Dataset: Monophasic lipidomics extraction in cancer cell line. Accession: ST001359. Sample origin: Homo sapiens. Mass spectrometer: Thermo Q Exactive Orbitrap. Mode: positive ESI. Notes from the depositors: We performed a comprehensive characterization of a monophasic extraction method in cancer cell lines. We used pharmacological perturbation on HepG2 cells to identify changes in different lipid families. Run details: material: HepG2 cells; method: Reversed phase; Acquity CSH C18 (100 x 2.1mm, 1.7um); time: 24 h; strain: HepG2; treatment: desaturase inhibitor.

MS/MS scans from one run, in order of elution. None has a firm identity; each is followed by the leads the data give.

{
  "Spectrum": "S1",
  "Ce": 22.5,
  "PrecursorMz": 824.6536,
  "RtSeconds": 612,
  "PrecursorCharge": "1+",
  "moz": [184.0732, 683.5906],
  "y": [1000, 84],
  "ion": ["C5H15NO4P+", ""]
}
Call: Ion C48H91NO7P+, likely [M+H]+ of C48H90NO7P; structure open. Class: Glycerophospholipids. A better scan would help confirm this. (p = 0.93)

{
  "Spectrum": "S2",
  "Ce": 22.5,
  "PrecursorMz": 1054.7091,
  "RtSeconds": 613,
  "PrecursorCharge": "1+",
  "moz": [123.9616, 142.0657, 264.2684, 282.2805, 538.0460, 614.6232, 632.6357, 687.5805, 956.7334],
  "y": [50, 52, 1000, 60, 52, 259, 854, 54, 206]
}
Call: Precursor loses H3PO4 to 956.7334. Fragments with one fitting formula: 142.0657 C10H8N+. No confident formula. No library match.

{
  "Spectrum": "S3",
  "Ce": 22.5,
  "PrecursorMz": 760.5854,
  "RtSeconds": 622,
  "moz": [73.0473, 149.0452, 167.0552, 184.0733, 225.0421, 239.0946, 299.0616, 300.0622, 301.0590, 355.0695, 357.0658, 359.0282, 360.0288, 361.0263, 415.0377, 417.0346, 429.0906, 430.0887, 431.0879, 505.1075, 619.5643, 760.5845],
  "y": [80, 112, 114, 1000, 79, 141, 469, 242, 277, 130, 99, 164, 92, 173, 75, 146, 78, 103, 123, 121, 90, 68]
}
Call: Ion formula C42H83NO8P+; adduct and structure open. The spectrum may be mixed.

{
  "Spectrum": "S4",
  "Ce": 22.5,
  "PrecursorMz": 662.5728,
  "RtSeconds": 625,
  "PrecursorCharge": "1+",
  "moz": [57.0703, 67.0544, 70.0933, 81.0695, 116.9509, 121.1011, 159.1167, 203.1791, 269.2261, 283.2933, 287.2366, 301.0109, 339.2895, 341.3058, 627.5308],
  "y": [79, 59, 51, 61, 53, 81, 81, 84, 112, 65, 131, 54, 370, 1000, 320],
  "ion": ["C4H9+", "C5H7+", "", "C6H9+", "", "C9H13+", "C12H15+", "C15H23+", "C20H29+", "", "C20H31O+", "", "C21H39O3+", "C21H41O3+", "C41H71O4+"]
}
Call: Ion C41H76NO5+, likely [M+NH4]+ of C41H72O5; structure open. Class: Glycerolipids. (p = 0.96)

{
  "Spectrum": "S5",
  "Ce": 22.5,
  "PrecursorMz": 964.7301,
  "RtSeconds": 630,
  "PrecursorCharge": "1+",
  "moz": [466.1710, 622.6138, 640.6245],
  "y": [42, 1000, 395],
  "ion": ["", "C40H80NO3+", "C40H82NO4+"]
}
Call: Tentative composition C52H102NO14+. (p = 0.50)

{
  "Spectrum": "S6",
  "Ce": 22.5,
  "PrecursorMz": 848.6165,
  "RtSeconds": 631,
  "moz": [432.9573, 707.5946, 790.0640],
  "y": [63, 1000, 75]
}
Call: Tentative composition C49H87NO8P+. The spectrum may be mixed.

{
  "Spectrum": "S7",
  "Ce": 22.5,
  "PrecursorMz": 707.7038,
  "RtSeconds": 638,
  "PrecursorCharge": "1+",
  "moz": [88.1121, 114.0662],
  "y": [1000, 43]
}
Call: Fragments with one fitting formula: 88.1121 C5H14N+. Candidate ion formulas, none certain: C45H91N2O3+ 0.11. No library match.

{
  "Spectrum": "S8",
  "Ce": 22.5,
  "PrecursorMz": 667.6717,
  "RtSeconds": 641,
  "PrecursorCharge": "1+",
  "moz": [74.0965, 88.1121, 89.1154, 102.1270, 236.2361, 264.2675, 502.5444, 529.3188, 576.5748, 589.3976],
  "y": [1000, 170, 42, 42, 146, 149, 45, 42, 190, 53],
  "ion": ["C4H12N+", "C5H14N+", "", "C6H16N+", "C16H30N+", "C18H34N+", "", "", "", ""]
}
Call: A weak lead: Cer 42:1;O2, C42H83NO3, [M+NH4]+. (p = 0.56)

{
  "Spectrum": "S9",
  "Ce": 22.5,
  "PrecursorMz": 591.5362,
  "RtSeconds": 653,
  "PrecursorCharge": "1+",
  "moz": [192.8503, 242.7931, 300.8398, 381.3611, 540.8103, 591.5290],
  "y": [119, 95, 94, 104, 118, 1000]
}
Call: Reads as inorganic or metal-containing ion. (p = 0.65)

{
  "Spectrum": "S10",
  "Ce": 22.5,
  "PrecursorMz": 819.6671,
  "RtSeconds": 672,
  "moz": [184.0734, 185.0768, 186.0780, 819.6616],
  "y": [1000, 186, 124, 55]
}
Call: Likely the lipid PC 38:0 (C46H92NO8P, [M+H]+). What was isolated is the M+1 isotope of that ion. (p = 0.82)

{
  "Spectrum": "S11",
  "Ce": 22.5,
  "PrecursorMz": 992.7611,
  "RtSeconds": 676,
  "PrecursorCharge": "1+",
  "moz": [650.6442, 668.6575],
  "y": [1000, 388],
  "ion": ["C42H84NO3+", "C42H86NO4+"]
}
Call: Tentative composition C54H106NO14+. (p = 0.66).
Possible structures for C54H105NO14 [M+H]+ (probability): CCCCCCCCCCCCCCCCCCCCCCC(O)C(=O)NC(COC1OC(CO)C(O)C(O)C1O)C(CCCCCCCCCCCCCCC)OC1OC(CO)C(O)C(O)C1O, p=13%; none of these, p=87%

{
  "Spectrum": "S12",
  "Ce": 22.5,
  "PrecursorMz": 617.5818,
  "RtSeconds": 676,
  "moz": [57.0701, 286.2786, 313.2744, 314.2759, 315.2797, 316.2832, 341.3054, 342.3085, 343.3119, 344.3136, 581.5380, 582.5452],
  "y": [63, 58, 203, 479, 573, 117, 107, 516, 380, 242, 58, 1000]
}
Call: Precursor loses H2O + NH3 to 582.5452. Fragments with one fitting formula: 57.0701 C4H9+. No confident formula. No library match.

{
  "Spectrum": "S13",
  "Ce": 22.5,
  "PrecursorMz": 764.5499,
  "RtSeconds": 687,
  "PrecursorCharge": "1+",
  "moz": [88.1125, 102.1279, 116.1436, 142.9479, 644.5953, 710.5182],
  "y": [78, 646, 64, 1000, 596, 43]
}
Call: Fragments with one fitting formula: 116.1436 C7H18N+, 102.1279 C6H16N+, 88.1125 C5H14N+. No confident formula. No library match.

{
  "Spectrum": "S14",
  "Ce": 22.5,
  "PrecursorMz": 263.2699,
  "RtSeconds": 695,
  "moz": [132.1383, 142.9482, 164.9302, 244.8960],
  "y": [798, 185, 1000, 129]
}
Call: Tentative composition C14H35N2O2+. Some main peaks are unassigned, so the spectrum may be mixed. The spectrum may be mixed.

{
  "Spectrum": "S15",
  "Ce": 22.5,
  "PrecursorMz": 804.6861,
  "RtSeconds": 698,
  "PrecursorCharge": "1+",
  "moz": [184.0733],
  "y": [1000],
  "ion": ["C5H15NO4P+"]
}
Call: Ion C46H95NO7P+, likely [M+H]+ of C46H94NO7P; structure open. (p = 0.82)

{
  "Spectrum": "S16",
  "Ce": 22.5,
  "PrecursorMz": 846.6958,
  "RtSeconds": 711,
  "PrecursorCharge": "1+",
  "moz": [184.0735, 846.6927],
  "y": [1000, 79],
  "ion": ["C5H15NO4P+", "C48H97NO8P+ (precursor)"]
}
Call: Likely the lipid PC 40:0 (C48H96NO8P, [M+H]+). (p = 0.86)

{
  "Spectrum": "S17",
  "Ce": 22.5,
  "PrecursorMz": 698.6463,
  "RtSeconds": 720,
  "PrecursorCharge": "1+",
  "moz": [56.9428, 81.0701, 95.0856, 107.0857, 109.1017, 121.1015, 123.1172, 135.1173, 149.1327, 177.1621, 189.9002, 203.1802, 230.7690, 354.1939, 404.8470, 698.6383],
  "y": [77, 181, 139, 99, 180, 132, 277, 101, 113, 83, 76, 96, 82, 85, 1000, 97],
  "ion": ["", "C6H9+", "C7H11+", "C8H11+", "C8H13+", "C9H13+", "C9H15+", "C10H15+", "C11H17+", "", "", "C15H23+", "", "", "", "C44H85NNaO3+ (precursor)"]
}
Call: Tentative composition C44H85NNaO3+. This ion alone may not settle the call. (p = 0.59)

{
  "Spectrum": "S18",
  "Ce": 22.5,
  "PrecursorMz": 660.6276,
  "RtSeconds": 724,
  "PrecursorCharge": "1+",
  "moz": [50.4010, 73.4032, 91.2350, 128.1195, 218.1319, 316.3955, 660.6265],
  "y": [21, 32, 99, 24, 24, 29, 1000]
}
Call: Ion formula C41H83NNaO3+; adduct and structure open. This ion alone may not settle the call.

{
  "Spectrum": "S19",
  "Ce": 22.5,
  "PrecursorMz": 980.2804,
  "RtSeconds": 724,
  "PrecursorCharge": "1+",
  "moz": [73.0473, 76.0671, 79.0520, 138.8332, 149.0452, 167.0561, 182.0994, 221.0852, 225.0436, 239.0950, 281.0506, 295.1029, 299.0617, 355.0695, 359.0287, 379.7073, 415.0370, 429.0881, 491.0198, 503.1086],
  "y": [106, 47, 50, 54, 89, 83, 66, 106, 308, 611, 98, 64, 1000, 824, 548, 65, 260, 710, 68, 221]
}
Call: Reads as siloxane background ion. (p = 0.95)

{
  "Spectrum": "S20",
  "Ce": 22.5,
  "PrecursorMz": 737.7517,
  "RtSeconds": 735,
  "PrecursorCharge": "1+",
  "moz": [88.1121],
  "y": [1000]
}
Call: Fragments with one fitting formula: 88.1121 C5H14N+. Candidate ion formulas, none certain: C47H97N2O3+ 0.53. If right, neutral C47H96N2O3, [M+H]+. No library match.

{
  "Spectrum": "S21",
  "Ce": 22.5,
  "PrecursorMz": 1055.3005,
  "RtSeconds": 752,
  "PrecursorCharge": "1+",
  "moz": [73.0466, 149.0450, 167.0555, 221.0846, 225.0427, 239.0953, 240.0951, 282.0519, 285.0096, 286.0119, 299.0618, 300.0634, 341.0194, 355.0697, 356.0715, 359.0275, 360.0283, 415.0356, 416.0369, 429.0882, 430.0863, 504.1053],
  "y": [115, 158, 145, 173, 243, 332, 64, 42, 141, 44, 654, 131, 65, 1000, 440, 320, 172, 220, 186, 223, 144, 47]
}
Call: Reads as siloxane background ion. (p = 0.95)

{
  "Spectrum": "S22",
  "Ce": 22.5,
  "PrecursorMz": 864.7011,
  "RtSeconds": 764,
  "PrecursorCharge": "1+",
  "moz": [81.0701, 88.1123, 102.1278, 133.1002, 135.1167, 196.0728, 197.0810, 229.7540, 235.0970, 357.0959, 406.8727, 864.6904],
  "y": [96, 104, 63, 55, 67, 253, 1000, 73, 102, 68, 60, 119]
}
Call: Fragments with one fitting formula: 135.1167 C10H15+, 102.1278 C6H16N+, 88.1123 C5H14N+, 81.0701 C6H9+. No confident formula. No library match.
